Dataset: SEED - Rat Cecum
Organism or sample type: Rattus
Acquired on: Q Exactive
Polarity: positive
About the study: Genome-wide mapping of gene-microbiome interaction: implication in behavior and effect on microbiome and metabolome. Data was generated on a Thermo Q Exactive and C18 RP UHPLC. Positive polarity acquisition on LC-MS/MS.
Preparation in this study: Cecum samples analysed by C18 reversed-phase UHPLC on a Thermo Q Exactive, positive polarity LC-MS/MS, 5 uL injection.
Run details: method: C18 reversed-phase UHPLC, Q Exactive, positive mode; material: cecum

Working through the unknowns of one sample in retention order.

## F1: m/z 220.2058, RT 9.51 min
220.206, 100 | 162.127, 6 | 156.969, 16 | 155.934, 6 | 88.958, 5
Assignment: The ion is C15H26N+. This scan alone may not settle the call.

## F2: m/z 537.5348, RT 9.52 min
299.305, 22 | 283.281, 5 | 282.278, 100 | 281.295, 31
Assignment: Tentatively N-[2-(hexadecanoylamino)ethyl]hexadecanamide, CCCCCCCCCCCCCCCC(=O)NCCNC(=O)CCCCCCCCCCCCCCC or a related isomer (C34H68N2O2, [M+H]+). Likely class: Fatty Acyls. Confidence 0.68.
Fragment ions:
281.295: C18H37N2+
282.278: C18H36NO+
299.305: C18H39N2O+
Candidates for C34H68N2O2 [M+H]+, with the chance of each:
N-[2-(hexadecanoylamino)ethyl]hexadecanamide, CCCCCCCCCCCCCCCC(=O)NCCNC(=O)CCCCCCCCCCCCCCC: 0.68
something else: 0.32

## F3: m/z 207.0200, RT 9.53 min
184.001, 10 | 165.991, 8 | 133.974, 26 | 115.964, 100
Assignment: Likely inorganic or metal-containing ion. This scan alone may not settle the call. Confidence 0.78.

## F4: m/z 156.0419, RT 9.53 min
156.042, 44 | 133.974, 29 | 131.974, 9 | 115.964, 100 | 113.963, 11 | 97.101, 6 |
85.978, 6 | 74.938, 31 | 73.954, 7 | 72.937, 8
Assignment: Likely inorganic or metal-containing ion. Confidence 0.80.

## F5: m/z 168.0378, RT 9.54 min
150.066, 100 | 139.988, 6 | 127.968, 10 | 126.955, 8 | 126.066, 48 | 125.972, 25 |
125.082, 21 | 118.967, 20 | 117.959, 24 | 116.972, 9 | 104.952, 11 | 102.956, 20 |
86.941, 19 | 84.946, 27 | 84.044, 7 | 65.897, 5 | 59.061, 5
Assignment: Likely inorganic or metal-containing ion. This scan alone may not settle the call. Confidence 0.78.

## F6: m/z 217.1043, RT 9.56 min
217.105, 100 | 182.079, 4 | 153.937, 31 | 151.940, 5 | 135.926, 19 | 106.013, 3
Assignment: Likely inorganic or metal-containing ion. This scan alone may not settle the call. Confidence 0.78.

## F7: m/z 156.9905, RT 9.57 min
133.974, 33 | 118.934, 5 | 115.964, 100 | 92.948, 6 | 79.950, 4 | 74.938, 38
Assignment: Likely inorganic or metal-containing ion. Confidence 0.80.

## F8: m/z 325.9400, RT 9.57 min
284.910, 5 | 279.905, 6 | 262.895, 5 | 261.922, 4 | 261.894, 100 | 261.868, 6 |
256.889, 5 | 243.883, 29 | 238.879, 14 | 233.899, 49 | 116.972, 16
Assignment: Likely inorganic or metal-containing ion. Confidence 0.80.
